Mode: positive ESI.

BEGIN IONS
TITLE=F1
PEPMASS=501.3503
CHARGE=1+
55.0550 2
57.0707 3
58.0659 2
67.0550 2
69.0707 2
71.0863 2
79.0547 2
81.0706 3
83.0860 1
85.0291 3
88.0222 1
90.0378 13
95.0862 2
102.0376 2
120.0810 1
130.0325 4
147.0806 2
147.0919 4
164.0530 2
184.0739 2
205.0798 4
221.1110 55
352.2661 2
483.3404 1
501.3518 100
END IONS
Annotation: Small ions: 147.0919 C9H11N2+, 81.0706 C6H9+. Candidate ion formulas, none certain: C30H49N2O2S+ (score 0.13, explains 96%). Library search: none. It comes off at 3.2 min.

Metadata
Species: Mus musculus
MS platform: Q Exactive Plus
Run details: latitude and longitude as deposited: 35.19 N, 97.44 W; health: influenza; material: lung tissue; method: C8 reverse phase, positive polarity, ddMS2, Q Exactive Plus; extract: methanol-water then dichloromethane-methanol; treatment: influenza A virus infection
Project: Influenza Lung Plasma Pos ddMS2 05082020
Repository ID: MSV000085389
